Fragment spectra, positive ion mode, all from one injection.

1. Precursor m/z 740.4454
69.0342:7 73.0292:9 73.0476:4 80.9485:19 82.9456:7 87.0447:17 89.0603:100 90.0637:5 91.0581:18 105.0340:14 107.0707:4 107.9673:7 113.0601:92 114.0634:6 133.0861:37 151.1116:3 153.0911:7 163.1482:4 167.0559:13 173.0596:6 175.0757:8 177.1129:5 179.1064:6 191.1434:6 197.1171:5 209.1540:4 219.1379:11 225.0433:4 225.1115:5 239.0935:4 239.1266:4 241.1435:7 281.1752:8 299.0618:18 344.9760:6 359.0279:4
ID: By mass alone: 113.0601 C6H9O2+, 89.0603 C4H9O2+, 87.0447 C4H7O2+, 73.0292 C3H5O2+, 69.0342 C4H5O+. Possible markers: 89.0603 (polyethylene glycol unit). Formula: undetermined. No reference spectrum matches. It comes off at 12.4 min.

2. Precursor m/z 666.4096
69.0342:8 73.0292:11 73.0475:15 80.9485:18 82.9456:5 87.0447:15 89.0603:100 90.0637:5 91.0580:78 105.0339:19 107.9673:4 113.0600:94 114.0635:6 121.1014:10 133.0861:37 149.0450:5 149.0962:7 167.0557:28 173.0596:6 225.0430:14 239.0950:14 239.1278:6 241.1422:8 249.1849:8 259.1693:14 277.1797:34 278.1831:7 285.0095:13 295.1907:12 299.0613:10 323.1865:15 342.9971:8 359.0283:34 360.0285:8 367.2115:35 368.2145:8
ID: By mass alone: 121.1014 C9H13+, 113.0600 C6H9O2+, 89.0603 C4H9O2+, 87.0447 C4H7O2+, 73.0292 C3H5O2+. Possible markers: 89.0603 (polyethylene glycol unit). Formula: undetermined. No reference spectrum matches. It comes off at 12.4 min.

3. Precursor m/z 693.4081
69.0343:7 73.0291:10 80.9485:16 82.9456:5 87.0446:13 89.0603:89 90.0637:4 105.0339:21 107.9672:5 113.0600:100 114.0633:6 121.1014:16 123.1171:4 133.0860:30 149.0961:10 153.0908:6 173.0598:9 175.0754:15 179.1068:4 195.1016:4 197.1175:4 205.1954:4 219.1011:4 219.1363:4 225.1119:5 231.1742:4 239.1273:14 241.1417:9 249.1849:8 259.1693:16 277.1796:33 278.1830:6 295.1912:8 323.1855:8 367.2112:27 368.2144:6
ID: By mass alone: 121.1014 C9H13+, 113.0600 C6H9O2+, 89.0603 C4H9O2+, 87.0446 C4H7O2+, 73.0291 C3H5O2+. Possible markers: 89.0603 (polyethylene glycol unit). Formula: undetermined. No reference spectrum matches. It comes off at 12.5 min.

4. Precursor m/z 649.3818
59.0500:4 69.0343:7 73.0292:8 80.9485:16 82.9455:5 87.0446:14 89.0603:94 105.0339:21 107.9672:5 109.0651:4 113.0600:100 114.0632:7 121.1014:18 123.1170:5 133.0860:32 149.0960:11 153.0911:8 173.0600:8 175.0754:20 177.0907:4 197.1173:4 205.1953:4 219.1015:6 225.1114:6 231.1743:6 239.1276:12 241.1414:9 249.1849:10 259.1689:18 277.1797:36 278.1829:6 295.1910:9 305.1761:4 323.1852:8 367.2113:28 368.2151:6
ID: By mass alone: 121.1014 C9H13+, 113.0600 C6H9O2+, 89.0603 C4H9O2+, 87.0446 C4H7O2+, 73.0292 C3H5O2+. Possible markers: 89.0603 (polyethylene glycol unit). Formula: undetermined. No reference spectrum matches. It comes off at 12.4 min.

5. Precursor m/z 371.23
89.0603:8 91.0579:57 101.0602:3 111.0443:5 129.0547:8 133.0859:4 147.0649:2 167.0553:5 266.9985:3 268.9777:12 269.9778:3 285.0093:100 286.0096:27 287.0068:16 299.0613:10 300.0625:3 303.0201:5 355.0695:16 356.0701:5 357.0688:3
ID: Likely siloxane background ion. It comes off at 12.4 min.

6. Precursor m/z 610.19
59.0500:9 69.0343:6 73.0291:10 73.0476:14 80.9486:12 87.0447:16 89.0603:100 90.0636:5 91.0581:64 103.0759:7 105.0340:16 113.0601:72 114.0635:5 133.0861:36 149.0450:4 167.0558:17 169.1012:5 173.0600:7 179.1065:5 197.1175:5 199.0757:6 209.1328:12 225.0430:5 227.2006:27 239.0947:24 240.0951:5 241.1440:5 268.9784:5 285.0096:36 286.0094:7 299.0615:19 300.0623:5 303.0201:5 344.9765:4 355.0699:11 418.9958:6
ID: By mass alone: 113.0601 C6H9O2+, 89.0603 C4H9O2+, 87.0447 C4H7O2+, 73.0291 C3H5O2+, 59.0500 C3H7O+. Possible markers: 89.0603 (polyethylene glycol unit). Formula: undetermined. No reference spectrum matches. It comes off at 12.4 min.

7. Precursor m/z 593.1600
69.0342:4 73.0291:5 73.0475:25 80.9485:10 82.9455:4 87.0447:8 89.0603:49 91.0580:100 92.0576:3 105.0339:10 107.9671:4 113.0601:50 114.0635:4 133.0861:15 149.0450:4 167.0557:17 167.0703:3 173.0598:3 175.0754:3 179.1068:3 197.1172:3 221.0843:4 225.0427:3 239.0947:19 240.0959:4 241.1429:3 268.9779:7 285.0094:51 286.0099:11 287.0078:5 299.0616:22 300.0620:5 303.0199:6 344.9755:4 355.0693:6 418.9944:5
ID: By mass alone: 113.0601 C6H9O2+, 89.0603 C4H9O2+, 87.0447 C4H7O2+, 73.0291 C3H5O2+. Possible markers: 89.0603 (polyethylene glycol unit). Formula: undetermined. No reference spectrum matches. It comes off at 12.5 min.

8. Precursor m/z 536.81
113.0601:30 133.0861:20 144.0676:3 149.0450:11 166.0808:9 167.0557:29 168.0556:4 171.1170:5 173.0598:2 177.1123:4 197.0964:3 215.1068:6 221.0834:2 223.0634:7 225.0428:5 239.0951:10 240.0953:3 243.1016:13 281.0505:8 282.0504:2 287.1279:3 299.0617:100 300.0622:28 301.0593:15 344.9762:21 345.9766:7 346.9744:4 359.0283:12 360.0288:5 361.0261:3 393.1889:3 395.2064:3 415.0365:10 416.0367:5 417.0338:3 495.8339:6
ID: By mass alone: 149.0450 C5H9O5+, 113.0601 C6H9O2+. Formula: undetermined. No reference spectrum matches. It comes off at 12.5 min.

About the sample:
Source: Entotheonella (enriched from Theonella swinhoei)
Acquired on: Q Exactive
Study design: Extracts of the marine sponge Theonella swinhoei (yellow chemotype) were compared with extracts of Entotheonella-enriched cell fractions obtained by differential centrifugation. The aim was to show which sponge natural products are associated with the Entotheonella symbiont.
Project: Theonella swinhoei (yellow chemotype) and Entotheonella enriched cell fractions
